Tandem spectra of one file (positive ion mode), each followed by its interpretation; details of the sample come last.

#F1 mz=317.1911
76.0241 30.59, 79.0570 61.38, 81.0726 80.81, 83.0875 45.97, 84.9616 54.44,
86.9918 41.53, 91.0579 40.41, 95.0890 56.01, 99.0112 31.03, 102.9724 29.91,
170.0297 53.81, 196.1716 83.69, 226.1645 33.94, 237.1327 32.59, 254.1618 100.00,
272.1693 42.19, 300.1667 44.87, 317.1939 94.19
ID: Precursor loses NH3 to 300.1667, CH3NO to 272.1693. Elutes at 2.6 min.

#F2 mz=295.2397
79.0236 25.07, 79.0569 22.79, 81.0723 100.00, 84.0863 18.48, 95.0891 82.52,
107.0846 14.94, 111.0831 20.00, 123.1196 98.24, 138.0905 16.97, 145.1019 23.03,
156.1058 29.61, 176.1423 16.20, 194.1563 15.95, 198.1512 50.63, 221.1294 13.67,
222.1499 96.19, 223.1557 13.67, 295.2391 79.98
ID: No confident match or formula. Elutes at 2.6 min.

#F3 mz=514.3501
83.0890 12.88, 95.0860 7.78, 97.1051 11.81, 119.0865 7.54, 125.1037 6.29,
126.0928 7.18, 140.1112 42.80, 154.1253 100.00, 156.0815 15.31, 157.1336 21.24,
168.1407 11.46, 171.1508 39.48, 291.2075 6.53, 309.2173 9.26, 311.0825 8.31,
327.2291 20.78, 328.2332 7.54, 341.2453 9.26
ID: Not annotated. Elutes at 2.7 min.

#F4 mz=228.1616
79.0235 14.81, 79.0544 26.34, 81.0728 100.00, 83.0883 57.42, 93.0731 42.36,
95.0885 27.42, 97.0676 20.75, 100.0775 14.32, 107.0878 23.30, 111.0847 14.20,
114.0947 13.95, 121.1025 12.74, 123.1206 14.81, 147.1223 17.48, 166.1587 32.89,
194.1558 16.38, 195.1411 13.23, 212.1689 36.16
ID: Unknown. Elutes at 2.7 min.

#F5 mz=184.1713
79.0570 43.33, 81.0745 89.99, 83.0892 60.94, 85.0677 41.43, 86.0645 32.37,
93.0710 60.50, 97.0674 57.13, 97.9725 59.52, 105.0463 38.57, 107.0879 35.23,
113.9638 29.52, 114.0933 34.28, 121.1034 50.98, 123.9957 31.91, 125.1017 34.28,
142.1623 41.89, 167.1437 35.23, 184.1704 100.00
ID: Best ion formula, uncertain: C11H22NO+. Some main peaks are unassigned, so the spectrum may be mixed. Elutes at 2.8 min.

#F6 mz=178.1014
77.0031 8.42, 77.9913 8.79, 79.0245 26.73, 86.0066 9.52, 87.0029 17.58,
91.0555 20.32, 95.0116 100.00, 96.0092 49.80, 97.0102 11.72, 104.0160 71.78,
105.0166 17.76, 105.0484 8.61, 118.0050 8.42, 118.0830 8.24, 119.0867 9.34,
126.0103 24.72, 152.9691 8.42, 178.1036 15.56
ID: No annotation. Elutes at 2.8 min.

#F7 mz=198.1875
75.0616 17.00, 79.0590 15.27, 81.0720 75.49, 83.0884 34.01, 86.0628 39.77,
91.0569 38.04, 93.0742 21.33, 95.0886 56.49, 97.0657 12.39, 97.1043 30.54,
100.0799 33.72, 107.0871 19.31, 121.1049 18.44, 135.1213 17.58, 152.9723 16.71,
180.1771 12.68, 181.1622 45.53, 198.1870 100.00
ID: Precursor loses NH3 to 181.1622, H2O to 180.1771. Elutes at 2.9 min.

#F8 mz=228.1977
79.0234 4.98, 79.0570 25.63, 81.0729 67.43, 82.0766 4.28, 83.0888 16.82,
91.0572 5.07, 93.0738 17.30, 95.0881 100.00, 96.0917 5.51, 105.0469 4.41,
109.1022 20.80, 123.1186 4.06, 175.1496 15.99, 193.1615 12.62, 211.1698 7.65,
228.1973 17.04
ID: Precursor loses H2O + NH3 to 193.1615. Elutes at 3.0 min.

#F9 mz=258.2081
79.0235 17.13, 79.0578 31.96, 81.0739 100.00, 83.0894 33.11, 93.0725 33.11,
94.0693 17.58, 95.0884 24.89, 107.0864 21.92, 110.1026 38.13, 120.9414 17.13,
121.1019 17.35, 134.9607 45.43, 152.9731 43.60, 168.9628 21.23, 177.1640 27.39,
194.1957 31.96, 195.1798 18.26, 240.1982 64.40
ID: Best ion formula, uncertain: C14H28NO3+. Some main peaks are unassigned, so the spectrum may be mixed. Elutes at 3.0 min.

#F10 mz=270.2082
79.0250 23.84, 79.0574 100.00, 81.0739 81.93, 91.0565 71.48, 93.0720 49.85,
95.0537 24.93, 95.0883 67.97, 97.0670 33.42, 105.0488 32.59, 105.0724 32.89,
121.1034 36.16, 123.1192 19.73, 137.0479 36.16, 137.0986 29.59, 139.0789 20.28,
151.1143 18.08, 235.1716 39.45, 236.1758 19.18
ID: Best ion formula, uncertain: C15H28NO3+. Some main peaks are unassigned, so the spectrum may be mixed. Elutes at 3.0 min.

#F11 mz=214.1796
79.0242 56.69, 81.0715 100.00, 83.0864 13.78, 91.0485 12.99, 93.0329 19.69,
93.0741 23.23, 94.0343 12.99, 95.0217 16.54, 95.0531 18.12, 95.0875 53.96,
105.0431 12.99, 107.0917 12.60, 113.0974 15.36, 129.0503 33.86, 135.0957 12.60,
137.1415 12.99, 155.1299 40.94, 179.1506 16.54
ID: Best ion formula, uncertain: C12H24NO2+. Elutes at 3.0 min.

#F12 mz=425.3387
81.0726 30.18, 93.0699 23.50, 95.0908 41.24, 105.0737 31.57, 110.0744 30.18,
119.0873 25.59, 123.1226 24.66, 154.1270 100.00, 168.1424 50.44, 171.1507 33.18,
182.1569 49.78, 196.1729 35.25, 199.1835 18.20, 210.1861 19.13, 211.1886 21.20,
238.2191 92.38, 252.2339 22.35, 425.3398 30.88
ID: No annotation. Elutes at 3.1 min.

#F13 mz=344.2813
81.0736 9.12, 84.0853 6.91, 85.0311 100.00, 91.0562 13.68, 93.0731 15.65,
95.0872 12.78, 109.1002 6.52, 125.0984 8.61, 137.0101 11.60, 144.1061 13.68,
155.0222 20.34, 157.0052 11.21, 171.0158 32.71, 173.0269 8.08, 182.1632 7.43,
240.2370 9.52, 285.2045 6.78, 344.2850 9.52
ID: Best ion formula, uncertain: C19H38NO4+. Some main peaks are unassigned, so the spectrum may be mixed. Elutes at 3.1 min.

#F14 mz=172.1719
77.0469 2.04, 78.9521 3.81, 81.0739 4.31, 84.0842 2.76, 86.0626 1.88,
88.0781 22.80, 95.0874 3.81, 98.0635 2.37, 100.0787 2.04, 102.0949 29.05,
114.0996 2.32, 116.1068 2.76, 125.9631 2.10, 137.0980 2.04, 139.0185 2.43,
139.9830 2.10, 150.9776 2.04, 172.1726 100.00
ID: No annotation. Elutes at 3.1 min.

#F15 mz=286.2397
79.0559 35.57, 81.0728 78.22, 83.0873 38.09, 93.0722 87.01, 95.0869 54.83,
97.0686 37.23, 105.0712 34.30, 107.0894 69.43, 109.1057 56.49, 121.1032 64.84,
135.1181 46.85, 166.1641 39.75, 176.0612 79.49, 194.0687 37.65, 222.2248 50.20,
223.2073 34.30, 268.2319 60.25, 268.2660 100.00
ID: Precursor loses CH2O2 + H2O to 222.2248. Elutes at 3.2 min.

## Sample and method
Acquired on: maXis
Run type: pooled QC
Method: aqueous extract
Project: Molecular changes associated with cutaneous leishmaniasis
Tags: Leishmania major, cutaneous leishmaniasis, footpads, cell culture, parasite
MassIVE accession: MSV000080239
